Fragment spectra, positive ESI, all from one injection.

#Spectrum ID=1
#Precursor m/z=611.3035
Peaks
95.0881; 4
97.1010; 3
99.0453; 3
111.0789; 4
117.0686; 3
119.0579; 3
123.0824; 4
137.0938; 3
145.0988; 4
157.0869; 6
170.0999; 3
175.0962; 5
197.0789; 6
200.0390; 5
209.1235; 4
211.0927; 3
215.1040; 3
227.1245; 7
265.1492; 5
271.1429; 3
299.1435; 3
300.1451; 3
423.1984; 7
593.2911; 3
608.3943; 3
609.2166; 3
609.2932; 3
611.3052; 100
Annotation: Ion formula probably C29H48NaO12+. Another ion of the same compound would help confirm this. Elutes at 257 s.

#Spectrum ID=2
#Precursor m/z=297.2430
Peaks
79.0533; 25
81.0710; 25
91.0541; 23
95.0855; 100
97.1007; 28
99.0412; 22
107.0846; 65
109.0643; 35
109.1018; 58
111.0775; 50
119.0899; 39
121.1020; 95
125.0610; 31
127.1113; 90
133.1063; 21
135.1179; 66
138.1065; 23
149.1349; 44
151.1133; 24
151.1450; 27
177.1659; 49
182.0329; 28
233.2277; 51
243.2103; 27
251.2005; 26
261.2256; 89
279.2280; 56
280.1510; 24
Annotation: The ion is C18H33O3+. Elutes at 250 s.

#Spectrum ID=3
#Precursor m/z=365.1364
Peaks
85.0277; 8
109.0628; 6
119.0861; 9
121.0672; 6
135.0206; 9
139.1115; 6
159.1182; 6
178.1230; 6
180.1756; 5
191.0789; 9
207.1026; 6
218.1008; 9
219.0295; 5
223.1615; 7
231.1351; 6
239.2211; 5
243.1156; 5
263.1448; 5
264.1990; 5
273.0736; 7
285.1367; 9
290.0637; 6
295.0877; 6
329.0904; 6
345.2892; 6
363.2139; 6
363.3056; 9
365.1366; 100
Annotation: Ion formula probably C20H22NaO5+. Elutes at 253 s.

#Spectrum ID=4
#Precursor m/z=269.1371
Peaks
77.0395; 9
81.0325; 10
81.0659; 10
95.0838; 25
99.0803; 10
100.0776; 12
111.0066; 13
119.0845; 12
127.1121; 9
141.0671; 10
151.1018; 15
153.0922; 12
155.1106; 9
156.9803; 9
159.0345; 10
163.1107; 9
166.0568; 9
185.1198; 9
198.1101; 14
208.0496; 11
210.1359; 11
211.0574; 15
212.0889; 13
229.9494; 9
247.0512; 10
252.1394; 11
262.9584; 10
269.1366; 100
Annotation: Ion formula probably C12H22NaO5+. Another ion of the same compound would help confirm this. Elutes at 247 s.

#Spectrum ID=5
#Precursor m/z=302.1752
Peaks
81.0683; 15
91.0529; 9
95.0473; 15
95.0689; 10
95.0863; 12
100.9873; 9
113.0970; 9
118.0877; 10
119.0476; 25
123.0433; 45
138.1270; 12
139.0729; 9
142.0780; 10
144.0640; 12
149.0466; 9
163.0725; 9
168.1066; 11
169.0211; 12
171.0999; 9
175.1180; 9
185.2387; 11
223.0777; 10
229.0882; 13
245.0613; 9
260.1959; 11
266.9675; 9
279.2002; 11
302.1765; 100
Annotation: Ion formula probably C18H24NO3+. Elutes at 253 s.

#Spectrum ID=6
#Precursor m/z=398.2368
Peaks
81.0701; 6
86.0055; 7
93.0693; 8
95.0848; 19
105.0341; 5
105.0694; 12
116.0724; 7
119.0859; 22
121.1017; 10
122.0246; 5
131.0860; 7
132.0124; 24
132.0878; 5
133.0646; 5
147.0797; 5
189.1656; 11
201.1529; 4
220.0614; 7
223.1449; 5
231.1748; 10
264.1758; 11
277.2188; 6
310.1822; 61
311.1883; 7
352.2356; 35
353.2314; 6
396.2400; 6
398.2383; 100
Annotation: Ion formula probably C21H36NO4S+. Elutes at 259 s.
Annotated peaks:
  398.2383: C21H36NO4S+ precursor
  310.1822: C17H28NO2S+ (loss of C4H8O2)
  277.2188: C15H33O2S+ (loss of C6H3NO2)
  231.1748: C16H23O+ (loss of C5H13NO3S)
  147.0797: C10H11O+
  133.0646: C9H9O+
  132.0124: C4H6NO2S+
  131.0860: C10H11+
  122.0246: C6H4NO2+
  121.1017: C9H13+
  119.0859: C9H11+
  105.0694: C8H9+
  105.0341: C7H5O+
  95.0848: C7H11+
  93.0693: C7H9+
  86.0055: C3H4NS+
  81.0701: C6H9+
Ranked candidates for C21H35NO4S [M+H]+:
  CCCCCC1OC1CC=CCC=CCC=CCCCC(=O)NS(C)(=O)=O: 0.19
  none of these: 0.81

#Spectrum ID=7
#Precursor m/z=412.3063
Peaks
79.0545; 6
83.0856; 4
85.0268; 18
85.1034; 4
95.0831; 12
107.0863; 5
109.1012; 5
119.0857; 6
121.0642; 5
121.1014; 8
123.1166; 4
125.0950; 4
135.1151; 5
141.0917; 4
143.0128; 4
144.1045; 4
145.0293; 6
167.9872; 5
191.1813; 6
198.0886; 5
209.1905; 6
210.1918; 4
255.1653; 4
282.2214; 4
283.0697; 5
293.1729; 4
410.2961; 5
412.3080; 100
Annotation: Ion formula probably C23H42NO5+. Elutes at 263 s.

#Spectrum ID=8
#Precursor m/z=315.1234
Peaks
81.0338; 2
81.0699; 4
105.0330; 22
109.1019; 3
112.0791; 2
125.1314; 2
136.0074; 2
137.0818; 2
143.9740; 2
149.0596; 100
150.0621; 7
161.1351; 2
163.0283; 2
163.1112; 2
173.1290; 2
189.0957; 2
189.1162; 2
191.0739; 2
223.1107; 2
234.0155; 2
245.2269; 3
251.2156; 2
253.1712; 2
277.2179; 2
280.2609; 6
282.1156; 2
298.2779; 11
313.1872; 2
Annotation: [M+H]+ of C18H18O5; probably Diethylene glycol dibenzoate, O=C(OCCOCCOC(=O)c1ccccc1)c1ccccc1 or a near isomer. A better scan would help confirm this. Elutes at 254 s.
Annotated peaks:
  149.0596: C9H9O2+ (loss of C9H10O3)
  105.0330: C7H5O+
Ranked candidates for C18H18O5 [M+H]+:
  Diethylene glycol dibenzoate, O=C(OCCOCCOC(=O)c1ccccc1)c1ccccc1: 0.47
  none of these: 0.53

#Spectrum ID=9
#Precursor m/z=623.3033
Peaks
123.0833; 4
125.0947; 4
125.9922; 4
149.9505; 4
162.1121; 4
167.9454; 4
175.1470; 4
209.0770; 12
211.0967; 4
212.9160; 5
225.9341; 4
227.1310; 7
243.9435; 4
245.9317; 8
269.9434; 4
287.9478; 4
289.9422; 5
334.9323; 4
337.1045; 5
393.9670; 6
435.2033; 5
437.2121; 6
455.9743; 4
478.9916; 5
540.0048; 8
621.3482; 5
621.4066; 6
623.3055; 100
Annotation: Ion formula probably C30H48NaO12+. Another ion of the same compound would help confirm this. Elutes at 260 s.

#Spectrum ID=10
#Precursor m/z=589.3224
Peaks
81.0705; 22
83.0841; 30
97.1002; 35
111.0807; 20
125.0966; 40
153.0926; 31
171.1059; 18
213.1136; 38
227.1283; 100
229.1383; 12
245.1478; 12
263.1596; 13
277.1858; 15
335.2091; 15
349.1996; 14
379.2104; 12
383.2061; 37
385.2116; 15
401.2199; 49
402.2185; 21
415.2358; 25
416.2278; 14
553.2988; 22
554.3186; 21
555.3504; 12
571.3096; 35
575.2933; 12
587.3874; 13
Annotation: The ion is C29H49O12+. A better scan would help confirm this. Elutes at 258 s.

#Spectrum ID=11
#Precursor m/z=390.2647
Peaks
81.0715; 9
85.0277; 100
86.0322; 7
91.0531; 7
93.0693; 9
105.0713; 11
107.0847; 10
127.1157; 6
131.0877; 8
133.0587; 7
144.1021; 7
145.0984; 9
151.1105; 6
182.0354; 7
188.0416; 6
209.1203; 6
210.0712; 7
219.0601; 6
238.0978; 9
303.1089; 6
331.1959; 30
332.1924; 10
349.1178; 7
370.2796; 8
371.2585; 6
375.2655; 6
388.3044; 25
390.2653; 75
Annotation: The ion is C23H36NO4+. A better scan would help confirm this. Elutes at 249 s.
Annotated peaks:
  390.2653: C23H36NO4+ precursor
  144.1021: C7H14NO2+
  107.0847: C8H11+
  93.0693: C7H9+
  85.0277: C4H5O2+

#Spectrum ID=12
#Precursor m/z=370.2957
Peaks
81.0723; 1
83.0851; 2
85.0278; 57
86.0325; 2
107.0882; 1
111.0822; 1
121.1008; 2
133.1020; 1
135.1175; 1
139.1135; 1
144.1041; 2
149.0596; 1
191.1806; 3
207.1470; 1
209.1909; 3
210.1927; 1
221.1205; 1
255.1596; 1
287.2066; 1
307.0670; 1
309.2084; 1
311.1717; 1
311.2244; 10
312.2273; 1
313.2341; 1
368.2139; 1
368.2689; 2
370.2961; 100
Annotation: The ion is C21H40NO4+. A better scan would help confirm this. Elutes at 261 s.
Annotated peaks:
  370.2961: C21H40NO4+ precursor
  209.1909: C14H25O+ (loss of C7H15NO3)
  85.0278: C4H5O2+

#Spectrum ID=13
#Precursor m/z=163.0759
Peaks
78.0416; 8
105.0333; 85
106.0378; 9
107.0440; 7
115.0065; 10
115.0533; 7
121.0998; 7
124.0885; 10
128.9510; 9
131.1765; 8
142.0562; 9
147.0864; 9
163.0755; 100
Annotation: Ion C10H11O2+, likely [M+H]+ of C10H10O2; structure open. Elutes at 254 s.
Annotated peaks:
  163.0755: C10H11O2+ precursor
  115.0533: C9H7+ (loss of CH4O2)
  105.0333: C7H5O+ (loss of C3H6O)
Ranked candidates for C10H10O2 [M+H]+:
  Benzoylacetone, CC(=O)CC(=O)c1ccccc1: 0.36
  1-(7-methoxycyclohepta-1,3,4,6-tetraen-1-yl)ethanone, COC1=CC=C=CC=C1C(C)=O: 0.18
  3-methyl-2,4-benzodioxepine, CC1OC=c2ccccc2=CO1: 0.14
  Allyl benzoate, C=CCOC(=O)c1ccccc1: 0.06
  none of these: 0.26

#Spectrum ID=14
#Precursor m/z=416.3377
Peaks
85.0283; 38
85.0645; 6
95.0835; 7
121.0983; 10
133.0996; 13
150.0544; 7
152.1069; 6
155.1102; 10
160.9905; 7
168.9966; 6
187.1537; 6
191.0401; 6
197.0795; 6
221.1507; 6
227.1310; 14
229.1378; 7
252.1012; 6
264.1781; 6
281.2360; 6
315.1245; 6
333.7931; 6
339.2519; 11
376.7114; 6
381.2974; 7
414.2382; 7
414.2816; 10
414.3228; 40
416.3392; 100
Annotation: Ion formula probably C23H46NO5+. Elutes at 246 s.

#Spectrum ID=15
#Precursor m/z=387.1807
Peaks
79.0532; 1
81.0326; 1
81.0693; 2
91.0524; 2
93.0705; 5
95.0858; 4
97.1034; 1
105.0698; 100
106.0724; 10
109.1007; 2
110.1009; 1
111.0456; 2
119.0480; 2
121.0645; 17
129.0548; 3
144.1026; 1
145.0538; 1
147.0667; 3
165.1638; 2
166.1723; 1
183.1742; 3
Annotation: [M+H]+ of C22H26O6; best candidate, uncertain: Cc1ccc(C2OC3COC(c4ccc(C)cc4)OC3C(C(O)CO)O2)cc1. Elutes at 240 s.
Annotated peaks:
  121.0645: C8H9O+
  105.0698: C8H9+
  95.0858: C7H11+
  93.0705: C7H9+
Ranked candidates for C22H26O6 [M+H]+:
  Cc1ccc(C2OC3COC(c4ccc(C)cc4)OC3C(C(O)CO)O2)cc1: 0.50
  Cc1ccc(C2OCC(C3OC(c4ccc(C)cc4)OC3C(O)CO)O2)cc1: 0.05
  Cc1ccc(C2OCC(C(O)C(O)C3COC(c4ccc(C)cc4)O3)O2)cc1: 0.04
  none of these: 0.41

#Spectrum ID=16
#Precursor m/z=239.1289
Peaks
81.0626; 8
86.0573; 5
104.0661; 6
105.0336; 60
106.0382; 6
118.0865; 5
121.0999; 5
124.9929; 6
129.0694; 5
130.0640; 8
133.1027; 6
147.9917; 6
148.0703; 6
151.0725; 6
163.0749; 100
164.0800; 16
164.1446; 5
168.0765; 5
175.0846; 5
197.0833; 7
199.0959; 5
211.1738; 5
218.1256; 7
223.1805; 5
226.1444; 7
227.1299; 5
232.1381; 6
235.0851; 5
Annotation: Ion formula probably C13H19O4+. Elutes at 243 s.
Annotated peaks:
  199.0959: C10H15O4+ (loss of C3H4)
  163.0749: C10H11O2+ (loss of C3H8O2)
  129.0694: C10H9+ (loss of C3H10O4)
  105.0336: C7H5O+ (loss of C6H14O3)

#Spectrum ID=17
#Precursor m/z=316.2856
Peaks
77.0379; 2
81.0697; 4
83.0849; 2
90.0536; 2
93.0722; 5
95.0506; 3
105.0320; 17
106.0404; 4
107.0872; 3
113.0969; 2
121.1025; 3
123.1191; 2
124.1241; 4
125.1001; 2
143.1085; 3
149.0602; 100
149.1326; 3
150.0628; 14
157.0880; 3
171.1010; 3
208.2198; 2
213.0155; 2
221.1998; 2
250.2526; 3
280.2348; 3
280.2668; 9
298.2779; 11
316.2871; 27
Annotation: The ion is C18H38NO3+. A better scan would help confirm this. Elutes at 254 s.

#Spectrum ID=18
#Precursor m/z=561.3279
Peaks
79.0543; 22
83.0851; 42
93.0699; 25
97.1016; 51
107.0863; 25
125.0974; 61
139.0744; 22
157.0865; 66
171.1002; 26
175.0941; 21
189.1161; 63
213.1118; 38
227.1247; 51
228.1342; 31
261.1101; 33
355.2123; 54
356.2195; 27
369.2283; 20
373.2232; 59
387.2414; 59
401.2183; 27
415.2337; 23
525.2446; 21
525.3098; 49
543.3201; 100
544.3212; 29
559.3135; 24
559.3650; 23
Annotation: The ion is C28H49O11+. A better scan would help confirm this. Elutes at 252 s.

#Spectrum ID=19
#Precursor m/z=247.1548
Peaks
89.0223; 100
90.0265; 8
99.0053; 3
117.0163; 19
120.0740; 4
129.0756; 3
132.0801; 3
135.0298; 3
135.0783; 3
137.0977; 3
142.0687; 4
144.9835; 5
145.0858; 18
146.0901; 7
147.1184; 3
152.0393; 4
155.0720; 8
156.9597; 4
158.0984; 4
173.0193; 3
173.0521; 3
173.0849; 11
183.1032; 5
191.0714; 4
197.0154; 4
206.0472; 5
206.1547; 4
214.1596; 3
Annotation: The ion is C12H23O5+. A better scan would help confirm this. Elutes at 249 s.

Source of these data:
Sample origin: Homo sapiens
Instrument: maXis
This injection: extract: 90% ethanol; clinical group: rotavirus vaccine responder; material: stool; treatment: antibiotic use: <1 month; cesarean delivery: No
Title: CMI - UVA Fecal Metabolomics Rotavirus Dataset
